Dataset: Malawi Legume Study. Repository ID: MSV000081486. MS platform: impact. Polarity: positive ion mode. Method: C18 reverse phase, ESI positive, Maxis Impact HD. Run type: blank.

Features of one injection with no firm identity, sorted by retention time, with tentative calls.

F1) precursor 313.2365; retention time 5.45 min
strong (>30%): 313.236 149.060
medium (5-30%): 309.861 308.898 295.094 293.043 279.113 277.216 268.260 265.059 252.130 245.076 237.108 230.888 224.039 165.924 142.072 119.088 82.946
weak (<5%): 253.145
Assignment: Best ion formula, uncertain: C18H33O4+. A better scan would help confirm this.
Peak formulas, by exact mass: 149.060 C9H9O2+; 277.216 C18H29O2+ (2 H2O lost); 313.236 C18H33O4+ (precursor)

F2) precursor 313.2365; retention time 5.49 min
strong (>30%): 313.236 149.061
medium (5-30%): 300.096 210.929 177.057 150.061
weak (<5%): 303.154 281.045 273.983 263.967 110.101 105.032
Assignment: Best ion formula, uncertain: C18H33O4+. A better scan would help confirm this.
Peak formulas, by exact mass: 105.032 C7H5O+; 149.061 C9H9O2+; 313.236 C18H33O4+ (precursor)

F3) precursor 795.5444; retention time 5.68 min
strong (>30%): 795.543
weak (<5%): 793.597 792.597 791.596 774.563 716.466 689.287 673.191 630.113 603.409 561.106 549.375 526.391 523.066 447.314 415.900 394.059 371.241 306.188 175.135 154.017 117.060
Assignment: Best ion formula, uncertain: C39H80NaO14+. This ion alone may not settle the call.

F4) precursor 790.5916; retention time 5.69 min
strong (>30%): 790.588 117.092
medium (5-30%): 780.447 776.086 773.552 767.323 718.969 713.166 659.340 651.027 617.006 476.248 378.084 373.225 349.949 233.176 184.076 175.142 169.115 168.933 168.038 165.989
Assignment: Best ion formula, uncertain: C39H84NO14+. This ion alone may not settle the call.

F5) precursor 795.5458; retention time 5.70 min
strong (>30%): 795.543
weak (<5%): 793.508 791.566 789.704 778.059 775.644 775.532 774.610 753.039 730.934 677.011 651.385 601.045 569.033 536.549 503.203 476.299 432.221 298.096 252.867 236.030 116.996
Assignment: Best ion formula, uncertain: C39H80NaO14+. This ion alone may not settle the call.

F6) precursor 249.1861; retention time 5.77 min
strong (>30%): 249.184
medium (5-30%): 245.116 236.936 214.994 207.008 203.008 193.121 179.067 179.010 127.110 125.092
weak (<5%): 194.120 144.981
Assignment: Composition C16H25O2+; not identified further. A better scan would help confirm this.

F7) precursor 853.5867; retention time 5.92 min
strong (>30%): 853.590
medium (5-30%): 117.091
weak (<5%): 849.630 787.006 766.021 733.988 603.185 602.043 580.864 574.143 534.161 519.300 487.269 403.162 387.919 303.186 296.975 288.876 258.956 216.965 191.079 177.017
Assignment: Composition C42H86NaO15+; not identified further. This ion alone may not settle the call.

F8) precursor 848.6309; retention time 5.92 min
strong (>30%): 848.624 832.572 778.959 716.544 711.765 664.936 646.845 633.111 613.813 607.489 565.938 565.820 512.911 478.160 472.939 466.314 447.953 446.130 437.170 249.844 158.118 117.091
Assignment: Best ion formula, uncertain: C42H90NO15+. This ion alone may not settle the call. Some main peaks are unassigned, so the spectrum may be mixed.

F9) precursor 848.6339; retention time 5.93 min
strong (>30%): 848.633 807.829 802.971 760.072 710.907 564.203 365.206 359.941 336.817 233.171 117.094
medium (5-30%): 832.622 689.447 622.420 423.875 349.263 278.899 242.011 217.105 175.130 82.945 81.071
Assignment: Best ion formula, uncertain: C42H90NO15+. This ion alone may not settle the call. Some main peaks are unassigned, so the spectrum may be mixed.

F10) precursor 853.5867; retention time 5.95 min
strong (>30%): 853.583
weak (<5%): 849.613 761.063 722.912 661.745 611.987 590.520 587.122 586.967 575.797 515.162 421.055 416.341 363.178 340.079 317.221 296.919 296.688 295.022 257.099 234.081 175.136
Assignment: Composition C42H86NaO15+; not identified further. This ion alone may not settle the call.

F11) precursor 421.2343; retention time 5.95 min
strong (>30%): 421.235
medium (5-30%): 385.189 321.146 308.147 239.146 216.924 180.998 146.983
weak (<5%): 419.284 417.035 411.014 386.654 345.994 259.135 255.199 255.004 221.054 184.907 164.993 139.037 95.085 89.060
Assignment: Tentatively Tri(butoxyethyl)phosphate, CCCCOCCOP(=O)(OCCOCCCC)OCCOCCCC (C18H39O7P, [M+Na]+).

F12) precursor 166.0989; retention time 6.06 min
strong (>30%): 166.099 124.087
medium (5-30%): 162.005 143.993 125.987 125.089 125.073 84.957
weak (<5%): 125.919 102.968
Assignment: Best ion formula, uncertain: C8H12N3O+. A better scan would help confirm this.
Peak formulas, by exact mass: 124.087 C6H10N3+ (C2H2O lost); 166.099 C8H12N3O+ (precursor)
Structure candidates for C8H11N3O [M+H]+, most likely first: N-(4,6-dimethylpyrimidin-2-yl)acetamide, CC(=O)Nc1nc(C)cc(C)n1 0.20; something else 0.80

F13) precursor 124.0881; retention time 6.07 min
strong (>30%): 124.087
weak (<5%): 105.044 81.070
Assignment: Composition C6H10N3+; not identified further.

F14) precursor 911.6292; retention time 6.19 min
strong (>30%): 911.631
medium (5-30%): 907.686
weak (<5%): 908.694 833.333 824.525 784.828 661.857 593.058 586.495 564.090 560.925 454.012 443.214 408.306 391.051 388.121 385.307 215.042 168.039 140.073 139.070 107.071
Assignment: Best ion formula, uncertain: C45H92NaO16+. This ion alone may not settle the call.

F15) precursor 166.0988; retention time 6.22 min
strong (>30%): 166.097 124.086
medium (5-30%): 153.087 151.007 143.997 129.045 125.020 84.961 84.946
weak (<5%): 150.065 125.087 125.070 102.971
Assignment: Likely formula C8H11N3O ([M+H]+, ion C8H12N3O+).
Peak formulas, by exact mass: 124.086 C6H10N3+ (C2H2O lost); 125.070 C6H9N2O+ (C2H3N lost); 150.065 C7H8N3O+ (CH4 lost); 166.097 C8H12N3O+ (precursor)

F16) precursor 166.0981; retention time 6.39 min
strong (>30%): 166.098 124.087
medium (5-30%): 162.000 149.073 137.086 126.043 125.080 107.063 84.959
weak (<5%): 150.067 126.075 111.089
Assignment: Likely formula C8H11N3O ([M+H]+, ion C8H12N3O+). A better scan would help confirm this.
Peak formulas, by exact mass: 124.087 C6H10N3+ (C2H2O lost); 150.067 C7H8N3O+ (CH4 lost); 166.098 C8H12N3O+ (precursor)
Structure candidates for C8H11N3O [M+H]+, most likely first: N-(2,5-dimethylpyrimidin-4-yl)acetamide, CC(=O)Nc1nc(C)ncc1C (in silico) 0.06; N-(2,6-dimethylpyrimidin-4-yl)acetamide, CC(=O)Nc1cc(C)nc(C)n1 (in silico) 0.04; N-(4,6-dimethylpyrimidin-2-yl)acetamide, CC(=O)Nc1nc(C)cc(C)n1 0.04; something else 0.86

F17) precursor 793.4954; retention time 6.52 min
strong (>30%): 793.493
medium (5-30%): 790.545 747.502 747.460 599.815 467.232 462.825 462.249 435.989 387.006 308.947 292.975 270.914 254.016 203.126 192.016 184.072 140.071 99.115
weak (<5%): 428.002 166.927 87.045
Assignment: By mass alone: 87.045 C4H7O2+.

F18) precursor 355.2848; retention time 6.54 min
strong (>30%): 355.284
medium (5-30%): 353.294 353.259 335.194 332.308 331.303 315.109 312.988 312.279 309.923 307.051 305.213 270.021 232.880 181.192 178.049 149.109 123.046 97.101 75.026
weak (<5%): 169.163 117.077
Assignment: Best ion formula, uncertain: C21H39O4+. A better scan would help confirm this.

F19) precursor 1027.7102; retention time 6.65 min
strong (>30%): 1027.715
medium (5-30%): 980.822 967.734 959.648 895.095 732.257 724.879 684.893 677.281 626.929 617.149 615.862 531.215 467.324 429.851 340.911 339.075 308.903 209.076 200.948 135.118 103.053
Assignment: Best ion formula, uncertain: C51H104NaO18+. This ion alone may not settle the call.

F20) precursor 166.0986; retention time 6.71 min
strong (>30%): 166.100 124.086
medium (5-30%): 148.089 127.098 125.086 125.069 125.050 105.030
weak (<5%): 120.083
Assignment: Formula candidates: C8H12N3O+ 0.30.

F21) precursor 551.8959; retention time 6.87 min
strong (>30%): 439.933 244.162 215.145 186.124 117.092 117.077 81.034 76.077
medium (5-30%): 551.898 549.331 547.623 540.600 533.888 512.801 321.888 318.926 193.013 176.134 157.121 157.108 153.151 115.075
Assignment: Precursor loses H2O to 533.888. By mass alone: 117.092 C6H13O2+.

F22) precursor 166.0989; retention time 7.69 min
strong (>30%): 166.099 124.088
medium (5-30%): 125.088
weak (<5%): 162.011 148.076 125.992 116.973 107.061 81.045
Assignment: Precursor loses C2H2O to 124.088. By mass alone: 81.045 C4H5N2+.
